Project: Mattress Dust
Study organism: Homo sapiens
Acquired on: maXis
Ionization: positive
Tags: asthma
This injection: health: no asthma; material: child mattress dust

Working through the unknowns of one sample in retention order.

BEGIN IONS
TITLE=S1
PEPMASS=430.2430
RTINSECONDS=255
430.2480 12 C21H36NO8+ precursor
242.1426 6
217.1233 17 C14H17O2+
216.1234 100 C10H18NO4+
159.0646 47 C7H11O4+ from *CCOC(=O)CCC(=O)OC
123.1135 14
115.0385 12 C5H7O3+ from *C(=O)CCC(=O)OC
99.0418 5
END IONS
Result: Likely COC(=O)CCC(=O)OCCN1C(C)(C)CC(OC(=O)CCC(=O)OC)CC1(C)C (C21H35NO8, [M+H]+). Class: Carboxylic acids and derivatives.
Chance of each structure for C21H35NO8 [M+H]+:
  COC(=O)CCC(=O)OCCN1C(C)(C)CC(OC(=O)CCC(=O)OC)CC1(C)C: 0.78
  other: 0.22

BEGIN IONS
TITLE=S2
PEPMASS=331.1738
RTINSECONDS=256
331.1736 100 C14H28NaO7+ precursor
329.1565 8
273.1665 4
261.1526 4
260.1576 13
259.1511 90
257.1351 7 C11H22NaO5+ (C3H6O2 lost)
END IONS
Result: Ion C14H28NaO7+, likely [M+Na]+ of C14H28O7; structure open. This scan alone may not settle the call.
Chance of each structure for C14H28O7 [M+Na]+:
  CCCOCCOCCOCCOCCOCCC(=O)O: 0.12
  2-[2-[2-[2-(2-butoxyethoxy)ethoxy]ethoxy]ethoxy]acetic acid, CCCCOCCOCCOCCOCCOCC(=O)O: 0.08
  CC(CO)OCC(C)OCC(C)OCC(C)OCC(=O)O: 0.03
  other: 0.77

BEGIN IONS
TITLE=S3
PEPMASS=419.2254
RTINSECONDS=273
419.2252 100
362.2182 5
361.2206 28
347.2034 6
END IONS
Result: [M+Na]+ of C18H36O9; best candidate, uncertain: CCCCOCCOCCOCCOCCOCCOCCOCC(=O)O. Class: Carboxylic acids and derivatives. This scan alone may not settle the call.
Chance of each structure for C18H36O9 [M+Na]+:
  CCCCOCCOCCOCCOCCOCCOCCOCC(=O)O: 0.64
  other: 0.36

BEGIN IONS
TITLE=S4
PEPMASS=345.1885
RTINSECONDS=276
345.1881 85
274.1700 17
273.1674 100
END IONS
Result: Ion C15H30NaO7+, likely [M+Na]+ of C15H30O7; structure open.
Chance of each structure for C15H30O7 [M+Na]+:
  CC(O)COC(C)COC(C)COC(C)COCCC(=O)O: 0.22
  CC(O)COC(C)COC(C)COC(C)COC(C)C(=O)O (in silico): 0.12
  CCCCOCCOCCOCCOCCOCCC(=O)O: 0.07
  other: 0.59

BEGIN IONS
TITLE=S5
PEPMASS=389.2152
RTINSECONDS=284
389.2159 70 C17H34NaO8+ precursor
332.2150 3
331.2062 5 C15H32NaO6+ (C2H2O2 lost)
331.1729 3
319.1964 4
318.1965 28
317.1942 100
315.1759 5 C14H28NaO6+ (C3H6O2 lost)
149.0215 5
END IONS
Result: Tentative composition C17H34NaO8+.
Chance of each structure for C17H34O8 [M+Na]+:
  CCCCOCCOCCOCCOCCOCCOCCC(=O)O: 0.37
  other: 0.63

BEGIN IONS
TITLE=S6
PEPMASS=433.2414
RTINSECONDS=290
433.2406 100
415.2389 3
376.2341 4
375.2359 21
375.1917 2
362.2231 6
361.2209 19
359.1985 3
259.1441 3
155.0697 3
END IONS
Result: Ion C19H38NaO9+, likely [M+Na]+ of C19H38O9; structure open. This scan alone may not settle the call.
Chance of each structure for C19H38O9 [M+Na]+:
  CCCCOCCOCCOCCOCCOCCOCCOCCC(=O)O: 0.16
  other: 0.84

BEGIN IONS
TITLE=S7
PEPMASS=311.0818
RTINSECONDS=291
311.0804 21 C12H15N4O4S+ precursor
246.1058 2
245.1021 11 C12H13N4O2+ (H2O2S lost)
230.0783 6
218.0225 13 C6H8N3O4S+ from *S(=O)(=O)Nc1cc(OC)nc(OC)n1
173.0588 10
157.0790 7
157.0125 3
156.0768 100 C6H10N3O2+ from *Nc1cc(OC)nc(OC)n1
156.0113 33 C6H6NO2S+ from *S(=O)(=O)c1ccc(N)cc1
155.0670 5
154.0602 10 C6H8N3O2+ from *Nc1cc(OC)nc(OC)n1
141.0533 6
139.0383 2
127.0497 5 C5H7N2O2+
109.0465 3
108.0430 36
92.0486 4
END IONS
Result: Likely Sulfadimethoxine, COc1cc(NS(=O)(=O)c2ccc(N)cc2)nc(OC)n1 (C12H14N4O4S, [M+H]+). Class: Benzene and substituted derivatives.
Chance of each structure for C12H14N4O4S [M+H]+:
  Sulfadimethoxine, COc1cc(NS(=O)(=O)c2ccc(N)cc2)nc(OC)n1: 0.78
  sulphamoprine, COc1cc(OC)nc(NS(=O)(=O)c2ccc(N)cc2)n1: 0.09
  Sulfadoxine, COc1ncnc(NS(=O)(=O)c2ccc(N)cc2)c1OC: 0.05
  other: 0.08

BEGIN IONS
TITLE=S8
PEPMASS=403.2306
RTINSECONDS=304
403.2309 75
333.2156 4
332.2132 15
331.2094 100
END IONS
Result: Ion C18H36NaO8+, likely [M+Na]+ of C18H36O8; structure open.
Chance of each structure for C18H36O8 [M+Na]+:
  CC(O)COC(C)COC(C)COC(C)COC(C)COCCC(=O)O: 0.30
  CCC(C)COCCOCCOCCOCCOCCOCCC(=O)O: 0.12
  CC(O)COC(C)COC(C)COC(C)COC(C)COC(C)C(=O)O (in silico): 0.03
  other: 0.55

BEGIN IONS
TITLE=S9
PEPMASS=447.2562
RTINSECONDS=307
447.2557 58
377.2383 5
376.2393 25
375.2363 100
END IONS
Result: Ion C20H40NaO9+, likely [M+Na]+ of C20H40O9; structure open. This scan alone may not settle the call.
Chance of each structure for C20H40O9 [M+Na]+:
  CCC(C)COCCOCCOCCOCCOCCOCCOCCC(=O)O: 0.30
  CCCCCCOCCOCCOCCOCCOCCOCCOCC(=O)O: 0.14
  CCCCCOCCOCCOCCOCCOCCOCCOCCC(=O)O: 0.06
  other: 0.50

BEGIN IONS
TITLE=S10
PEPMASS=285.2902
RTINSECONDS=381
285.2880 10 C17H37N2O+ precursor
242.2357 4
241.2361 23
240.2321 100 C15H30NO+ (C2H7N lost)
183.1732 11 C12H23O+
110.1049 2
109.0999 3
95.0847 3
END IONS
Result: Likely N-[3-(Dimethylamino)propyl]dodecanamide, CCCCCCCCCCCC(=O)NCCCN(C)C or a close isomer (C17H36N2O, [M+H]+). Class: Fatty Acyls.
Chance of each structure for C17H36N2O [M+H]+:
  N-[3-(Dimethylamino)propyl]dodecanamide, CCCCCCCCCCCC(=O)NCCCN(C)C: 0.90
  other: 0.10

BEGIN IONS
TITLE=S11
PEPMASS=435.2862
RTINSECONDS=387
435.2843 52 C24H39N2O5+ precursor
418.2721 8
417.2729 22 C24H37N2O4+ (H2O lost)
333.0954 14
332.1065 9
331.0944 20
179.0938 14
171.0989 13
160.0990 13
148.1067 9
147.1032 13 C7H15O3+
145.0738 13
140.0532 16
139.0502 100 C6H7N2O2+
132.0781 24
125.0953 7 C8H13O+
121.0385 26 C6H5N2O+
109.1010 7 C8H13+
END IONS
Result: Ion C24H39N2O5+, likely [M+H]+ of C24H38N2O5; structure open.
Chance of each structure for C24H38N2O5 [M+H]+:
  O=C(O)CCCCCCCCCCCCCCCCC(=O)Nc1ncccc1C(=O)O (in silico): 0.11
  other: 0.89

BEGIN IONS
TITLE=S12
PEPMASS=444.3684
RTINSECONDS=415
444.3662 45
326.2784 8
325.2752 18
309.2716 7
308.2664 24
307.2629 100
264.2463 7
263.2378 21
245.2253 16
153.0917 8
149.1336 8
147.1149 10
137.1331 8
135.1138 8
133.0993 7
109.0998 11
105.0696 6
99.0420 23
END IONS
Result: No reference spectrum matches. Formula: undetermined. By mass alone: 149.1336 C11H17+, 137.1331 C10H17+.

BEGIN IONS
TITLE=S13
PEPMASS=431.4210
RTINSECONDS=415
431.4217 41 C25H55N2O3+ precursor
328.3466 6
327.3453 25
326.3417 100 C21H44NO+
300.3050 4
299.3158 8
298.3109 36 C19H40NO+
147.1211 8
146.1174 85 C7H16NO2+
121.0373 4
118.0852 22 C5H12NO2+
END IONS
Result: Likely CCCCCCCCCCCCCCCCN(CCO)CCCN(CCO)CCO or a close isomer (C25H54N2O3, [M+H]+). Class: Organonitrogen compounds.
Chance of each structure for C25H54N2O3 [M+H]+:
  CCCCCCCCCCCCCCCCN(CCO)CCCN(CCO)CCO: 0.72
  other: 0.28

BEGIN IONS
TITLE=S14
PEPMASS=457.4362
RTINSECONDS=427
457.4356 30 C27H57N2O3+ precursor
373.1349 5
354.3654 6
353.3575 29
352.3584 100 C23H46NO+
330.2212 5
325.3318 14
324.3267 30 C21H42NO+
147.1191 6
146.1164 86 C7H16NO2+
118.0845 39 C5H12NO2+
115.9664 4
END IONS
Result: Tentatively CCCCCCCCC=CCCCCCCCCN(CCO)CCCN(CCO)CCO or a related isomer (C27H56N2O3, [M+H]+).
Chance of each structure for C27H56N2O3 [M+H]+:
  CCCCCCCCC=CCCCCCCCCN(CCO)CCCN(CCO)CCO: 0.65
  other: 0.35

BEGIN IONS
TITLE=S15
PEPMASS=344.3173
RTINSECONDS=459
344.3180 6 C20H42NO3+ precursor
327.3091 3
326.3058 7 C20H40NO2+ (H2O lost)
283.2826 11
282.2784 42 C18H36NO+ (C2H6O2 lost)
256.2354 14
255.2316 100 C16H31O2+ (C4H11NO lost)
END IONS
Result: Tentative composition C20H42NO3+.

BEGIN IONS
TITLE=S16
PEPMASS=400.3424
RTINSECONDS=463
400.3422 13 C23H46NO4+ precursor
357.1495 4
282.2497 20
281.2474 100 C18H33O2+
END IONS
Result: Tentative composition C23H46NO4+.
Chance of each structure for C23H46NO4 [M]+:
  2-[(3S)-3-acetyloxyhexadecanoyl]oxyethyl-trimethylazanium, CCCCCCCCCCCCCC(CC(=O)OCC[N+](C)(C)C)OC(C)=O: 0.16
  other: 0.84

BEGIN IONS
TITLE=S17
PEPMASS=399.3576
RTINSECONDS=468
298.3017 2
297.2975 23
296.2947 100 C19H38NO+
282.2517 2
281.2475 13 C18H33O2+
187.1105 4
END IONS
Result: Likely pendecamaine, CCCCCCCCCCCCCCCC(=O)NCCC[N+](C)(C)CC(=O)[O-] or a close isomer (C23H46N2O3, [M+H]+).
Chance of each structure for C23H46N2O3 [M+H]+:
  pendecamaine, CCCCCCCCCCCCCCCC(=O)NCCC[N+](C)(C)CC(=O)[O-]: 0.80
  other: 0.20

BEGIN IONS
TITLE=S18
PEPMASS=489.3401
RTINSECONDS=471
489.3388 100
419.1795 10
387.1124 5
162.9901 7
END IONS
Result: Composition C24H50NaO8+; not identified further. Another ion of the same compound would help confirm this.

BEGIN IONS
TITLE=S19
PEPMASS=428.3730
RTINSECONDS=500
428.3736 15 C25H50NO4+ precursor
311.2843 4
310.2832 24
309.2788 100 C20H37O2+
121.1000 2
109.1017 2
END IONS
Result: Tentatively CCCCCCCCC=CCCCCCCCC(=O)OCC[N+](C)(CCO)CCO or a related isomer (C25H50NO4, [M]+).
Chance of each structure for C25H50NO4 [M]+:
  CCCCCCCCC=CCCCCCCCC(=O)OCC[N+](C)(CCO)CCO: 0.59
  other: 0.41

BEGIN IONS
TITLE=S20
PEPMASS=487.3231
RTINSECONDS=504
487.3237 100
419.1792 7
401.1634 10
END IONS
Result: Composition C24H48NaO8+; not identified further. This scan alone may not settle the call.

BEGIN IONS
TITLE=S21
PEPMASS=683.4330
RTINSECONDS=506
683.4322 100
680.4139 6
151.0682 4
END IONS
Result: Tentative composition C37H63O11+. This scan alone may not settle the call.

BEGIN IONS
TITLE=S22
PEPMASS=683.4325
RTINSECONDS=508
683.4326 100 C37H63O11+ precursor
599.9426 2
151.0751 2 C9H11O2+
END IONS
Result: Likely Dereplicator Identification - 26-deoxylaidlomycin, CCC(=O)OC(C(C)C(=O)O)C(C)C1OC2(CCC(C)(C3CCC(C)(C4OC(C5OC(C)(O)C(C)CC5C)CC4C)O3)O2)CC(O)C1C (C37H62O11, [M+H]+). This scan alone may not settle the call.
Chance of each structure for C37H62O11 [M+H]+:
  Dereplicator Identification - 26-deoxylaidlomycin, CCC(=O)OC(C(C)C(=O)O)C(C)C1OC2(CCC(C)(C3CCC(C)(C4OC(C5OC(C)(O)C(C)CC5C)CC4C)O3)O2)CC(O)C1C: 0.72
  other: 0.28

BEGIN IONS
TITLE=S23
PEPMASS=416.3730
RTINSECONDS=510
416.3705 14 C24H50NO4+ precursor
299.2870 5
298.2815 21
297.2783 100 C19H37O2+
109.0987 6
END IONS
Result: Tentative composition C24H50NO4+.

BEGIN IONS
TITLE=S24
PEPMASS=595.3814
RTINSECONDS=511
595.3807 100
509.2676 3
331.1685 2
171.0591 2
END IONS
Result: Tentative composition C33H55O9+. This scan alone may not settle the call.

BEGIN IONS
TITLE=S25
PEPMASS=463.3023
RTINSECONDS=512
463.3039 100 C25H44NaO6+ precursor
415.1853 5
337.1605 3 C16H26NaO6+
156.0768 4
144.0776 3
END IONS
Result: Ion C25H44NaO6+, likely [M+Na]+ of C25H44O6; structure open. Another ion of the same compound would help confirm this.
